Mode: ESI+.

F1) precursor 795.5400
strong (>30%): 89.060 [C4H9O2+] 795.545 [C39H80NaO14+ precursor]
medium (5-30%): 57.070 [C4H9+] 71.086 [C5H11+] 85.101 [C6H13+] 87.044 [C4H7O2+] 90.063 133.086 [C6H13O3+]
weak (<5%): 73.029 [C3H5O2+] 81.070 [C6H9+] 91.054 [C7H7+] 91.064 95.086 [C7H11+] 97.102 [C7H13+] 107.085 [C8H11+] 121.065 [C8H9O+] 121.101 134.090 135.118 165.091 [C10H13O2+] 177.113 [C8H17O4+] 377.669
-> Ion C39H80NaO14+, likely [M+Na]+ of C39H80O14; structure open. This ion alone may not settle the call. (p = 0.71). Elutes at 4.6 min.

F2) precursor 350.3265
strong (>30%): 57.070 [C4H9+] 71.086 [C5H11+] 85.101 [C6H13+] 89.060 151.097 [C6H15O4+]
medium (5-30%): 99.117 [C7H15+] 133.086 152.100 333.300 [C19H41O4+ (loss of NH3)] 334.303
weak (<5%): 58.074 69.070 72.089 83.086 86.105 90.063 97.101 107.070 [C4H11O3+] 111.117 113.132 127.148 134.089
-> Tentatively 2-[2-(2-tridecoxyethoxy)ethoxy]ethanol, CCCCCCCCCCCCCOCCOCCOCCO or a related isomer (C19H40O4, [M+NH4]+). (p = 0.59). Elutes at 4.6 min.
Candidates for C19H40O4 [M+NH4]+, with the chance of each: 2-[2-(2-tridecoxyethoxy)ethoxy]ethanol, CCCCCCCCCCCCCOCCOCCOCCO, p=59%; 2-[2-[2-(11-methyldodecoxy)ethoxy]ethoxy]ethanol, CC(C)CCCCCCCCCCOCCOCCOCCO, p=7%; something else, p=34%

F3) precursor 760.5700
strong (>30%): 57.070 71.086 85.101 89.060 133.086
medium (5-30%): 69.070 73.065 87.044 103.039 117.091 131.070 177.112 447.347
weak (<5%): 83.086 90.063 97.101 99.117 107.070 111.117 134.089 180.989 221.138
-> Fragments with one fitting formula: 103.039 C4H7O3+, 89.060 C4H9O2+, 87.044 C4H7O2+, 85.101 C6H13+, 73.065 C4H9O+, 71.086 C5H11+, 69.070 C5H9+, 57.070 C4H9+. Possible markers: 89.060 (polyethylene glycol unit). Elutes at 4.7 min.

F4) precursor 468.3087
strong (>30%): 180.990 [C4H6O6P+]
medium (5-30%): 152.995 [C3H6O5P+] 162.979 [C4H4O5P+] 237.052 [C8H14O6P+] 293.114 311.125 [C12H24O7P+] 367.188 [C16H32O7P+] 423.251 [C20H40O7P+ (loss of C2H7N)]
weak (<5%): 57.070 89.060 134.984 181.993 199.000 238.056 255.063 294.117 349.177 424.254
-> Ion C22H47NO7P+, likely [M+NH4]+ of C22H43O7P; structure open. (p = 0.74). Elutes at 4.7 min.

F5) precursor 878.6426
strong (>30%): 57.070 [C4H9+] 71.086 [C5H11+] 89.060 [C4H9O2+] 133.086 [C6H13O3+]
medium (5-30%): 73.065 [C4H9O+] 85.101 [C6H13+] 87.044 [C4H7O2+] 117.091 [C6H13O2+] 177.112 [C8H17O4+]
weak (<5%): 69.070 83.086 90.063 97.101 99.117 111.117 113.132 131.070 [C6H11O3+] 134.089 175.097 183.211 399.309 447.347 [C28H47O4+]
-> Tentatively CCCCCCCCCCCCCOCCOCCOCCOCCOCCOCCOCCOCCOCCOCCOCCOCCOCCOCCOCCO or a related isomer (C43H88O16, [M+NH4]+). Class: Organooxygen compounds. (p = 0.51). Elutes at 4.7 min.
Candidates for C43H88O16 [M+NH4]+, with the chance of each: CCCCCCCCCCCCCOCCOCCOCCOCCOCCOCCOCCOCCOCCOCCOCCOCCOCCOCCOCCO, p=28%; CC(C)CCCCCCCCCCOCCOCCOCCOCCOCCOCCOCCOCCOCCOCCOCCOCCOCCOCCOCCO, p=7%; something else, p=65%

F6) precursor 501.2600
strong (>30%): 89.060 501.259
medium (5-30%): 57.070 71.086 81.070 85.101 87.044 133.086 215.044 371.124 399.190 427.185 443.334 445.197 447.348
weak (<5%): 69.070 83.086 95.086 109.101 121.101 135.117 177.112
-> Precursor loses C4H8 to 445.197. Fragments with one fitting formula: 135.117 C10H15+, 109.101 C8H13+, 95.086 C7H11+, 89.060 C4H9O2+, 87.044 C4H7O2+, 85.101 C6H13+, 83.086 C6H11+, 81.070 C6H9+, 71.086 C5H11+, 69.070 C5H9+, 57.070 C4H9+. Possible markers: 89.060 (polyethylene glycol unit). Formula candidates: C27H37N2O7+ (91% of fragment height). Elutes at 4.7 min.

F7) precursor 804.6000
strong (>30%): 57.070 [C4H9+] 71.086 [C5H11+] 89.060 [C4H9O2+] 133.086 [C6H13O3+]
medium (5-30%): 73.065 [C4H9O+] 85.101 [C6H13+] 87.044 [C4H7O2+] 103.039 [C4H7O3+] 117.091 [C6H13O2+] 131.070 [C6H11O3+] 177.112 [C8H17O4+]
weak (<5%): 69.070 [C5H9+] 83.086 [C6H11+] 90.063 97.101 99.117 [C7H15+] 103.075 111.117 134.089 175.096 221.138 447.348
-> Tentatively CCCCCCCCCCCCCCOCCOCCOCCOCCOCCOCCOCCOCCOCCOCCOCCOCCOCCO or a related isomer (C40H82O14, [M+NH4]+). Class: Organooxygen compounds. (p = 0.52). Elutes at 4.7 min.
Candidates for C40H82O14 [M+NH4]+, with the chance of each: CCCCCCCCCCCCCCOCCOCCOCCOCCOCCOCCOCCOCCOCCOCCOCCOCCOCCO, p=52%; something else, p=48%

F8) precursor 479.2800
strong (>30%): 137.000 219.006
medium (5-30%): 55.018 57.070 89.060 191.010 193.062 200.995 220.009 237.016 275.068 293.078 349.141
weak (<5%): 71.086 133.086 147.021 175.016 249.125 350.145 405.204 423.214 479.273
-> Fragments with one fitting formula: 89.060 C4H9O2+, 57.070 C4H9+, 55.018 C3H3O+. Elutes at 4.7 min.

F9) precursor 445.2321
strong (>30%): 445.233 [C20H39NaO7P+ precursor]
medium (5-30%): 179.068 [C8H12NaO3+] 259.034 [C8H13NaO6P+] 315.096 [C12H21NaO6P+] 333.107 [C12H23NaO7P+] 343.164 [C15H29NaO5P+] 389.170 [C16H31NaO7P+ (loss of C4H8)]
weak (<5%): 123.005 [C4H4NaO3+] 177.029 [C4H11NaO4P+] 180.071 202.972 [C4H5NaO6P+] 231.039 [C7H13NaO5P+] 233.091 [C8H19NaO4P+] 260.037 277.045 [C8H15NaO7P+] 287.101 [C11H21NaO5P+] 316.100 344.168 345.180 [C15H31NaO5P+] 371.160 [C16H29NaO6P+ (loss of C4H10O)] 372.162 390.173
-> [M+Na]+ of C20H39O7P; best candidate, uncertain: dibutyl 2-dibutoxyphosphorylbutanedioate, CCCCOC(=O)CC(C(=O)OCCCC)P(=O)(OCCCC)OCCCC. Class: Organic phosphonic acids and derivatives. (p = 0.54). Elutes at 4.7 min.
Candidates for C20H39O7P [M+Na]+, with the chance of each: dibutyl 2-dibutoxyphosphorylbutanedioate, CCCCOC(=O)CC(C(=O)OCCCC)P(=O)(OCCCC)OCCCC, p=54%; CC(C)COC(=O)CC(C(=O)OCC(C)C)P(=O)(OCC(C)C)OCC(C)C (in silico), p=6%; something else, p=40%

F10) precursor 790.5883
strong (>30%): 57.070 [C4H9+] 71.086 [C5H11+] 89.060 [C4H9O2+] 133.086 [C6H13O3+]
medium (5-30%): 73.065 [C4H9O+] 85.101 [C6H13+] 87.044 [C4H7O2+] 117.091 [C6H13O2+] 177.112 [C8H17O4+]
weak (<5%): 69.070 90.063 97.101 99.117 [C7H15+] 111.117 113.132 127.148 131.070 134.089 175.097 183.211 221.139 271.264
-> Ion C39H84NO14+, likely [M+NH4]+ of C39H80O14; structure open. Class: Organooxygen compounds. (p = 0.90). Elutes at 4.6 min.
Candidates for C39H80O14 [M+NH4]+, with the chance of each: CCCCCCCCCCCCCOCCOCCOCCOCCOCCOCCOCCOCCOCCOCCOCCOCCOCCO, p=26%; CC(C)CCCCCCCCCCOCCOCCOCCOCCOCCOCCOCCOCCOCCOCCOCCOCCOCCO, p=5%; something else, p=69%

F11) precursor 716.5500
strong (>30%): 57.070 [C4H9+] 71.086 [C5H11+] 85.101 [C6H13+] 89.060 [C4H9O2+] 133.086 [C6H13O3+]
medium (5-30%): 69.070 [C5H9+] 73.065 [C4H9O+] 83.086 [C6H11+] 87.044 [C4H7O2+] 103.039 [C4H7O3+] 117.091 [C6H13O2+] 177.112 [C8H17O4+] 447.347
weak (<5%): 90.063 97.101 99.117 [C7H15+] 111.117 113.132 131.070 [C6H11O3+] 134.089 175.097 221.138
-> Tentatively CCCCCCCCCCCCCCOCCOCCOCCOCCOCCOCCOCCOCCOCCOCCOCCO or a related isomer (C36H74O12, [M+NH4]+). Class: Organooxygen compounds. (p = 0.56). Elutes at 4.7 min.
Candidates for C36H74O12 [M+NH4]+, with the chance of each: CCCCCCCCCCCCCCOCCOCCOCCOCCOCCOCCOCCOCCOCCOCCOCCO, p=56%; something else, p=44%

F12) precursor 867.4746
strong (>30%): 445.233
medium (5-30%): 179.068 [C8H12NaO3+] 259.034 [C8H13NaO6P+] 315.096 [C12H21NaO6P+] 389.170 446.236
weak (<5%): 177.029 287.102 316.100 333.107 343.165 371.160 390.174
-> Best ion formula, uncertain: C40H78NaO14P2+. (p = 0.73). Elutes at 4.7 min.

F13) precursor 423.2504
strong (>30%): 180.990 [C4H6O6P+]
medium (5-30%): 152.995 [C3H6O5P+] 162.979 [C4H4O5P+] 237.052 [C8H14O6P+]
weak (<5%): 57.070 134.984 181.993 199.000 238.056 255.063 293.114 311.125 367.188
-> [M+H]+ of C20H39O7P; best candidate, uncertain: dibutyl 2-dibutoxyphosphorylbutanedioate, CCCCOC(=O)CC(C(=O)OCCCC)P(=O)(OCCCC)OCCCC. Class: Organic phosphonic acids and derivatives. (p = 0.63). Elutes at 4.7 min.
Candidates for C20H39O7P [M+H]+, with the chance of each: dibutyl 2-dibutoxyphosphorylbutanedioate, CCCCOC(=O)CC(C(=O)OCCCC)P(=O)(OCCCC)OCCCC, p=63%; something else, p=37%

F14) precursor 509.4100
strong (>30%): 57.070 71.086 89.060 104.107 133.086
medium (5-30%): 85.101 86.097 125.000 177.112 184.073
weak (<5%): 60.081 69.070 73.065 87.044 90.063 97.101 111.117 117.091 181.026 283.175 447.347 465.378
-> Fragments with one fitting formula: 104.107 C5H14NO+, 89.060 C4H9O2+, 86.097 C5H12N+, 85.101 C6H13+, 71.086 C5H11+, 57.070 C4H9+. Possible markers: 104.107 (choline), 89.060 (polyethylene glycol unit). Elutes at 4.6 min.

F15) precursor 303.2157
strong (>30%): 89.023 [C3H5O3+]
medium (5-30%): 57.070 [C4H9+] 71.013 [C3H3O2+] 145.086 [C7H13O3+]
weak (<5%): 90.027 146.089
-> [M+H]+ of C16H30O5; best candidate, uncertain: dibutyl 2-butoxybutanedioate, CCCCOC(=O)CC(OCCCC)C(=O)OCCCC. (p = 0.60). Elutes at 4.7 min.
Candidates for C16H30O5 [M+H]+, with the chance of each: dibutyl 2-butoxybutanedioate, CCCCOC(=O)CC(OCCCC)C(=O)OCCCC, p=60%; bis(2-methylpropyl) 2-(2-methylpropoxy)butanedioate, CC(C)COC(=O)CC(OCC(C)C)C(=O)OCC(C)C, p=9%; something else, p=31%

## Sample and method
Organism: Homo sapiens
Acquired on: Q Exactive
Study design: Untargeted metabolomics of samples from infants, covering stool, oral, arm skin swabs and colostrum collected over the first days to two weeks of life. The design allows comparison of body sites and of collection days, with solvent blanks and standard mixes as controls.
This injection: method: C18 reverse phase, positive ESI, Q Exactive; extract: ethanol-water (9:1); material: feces
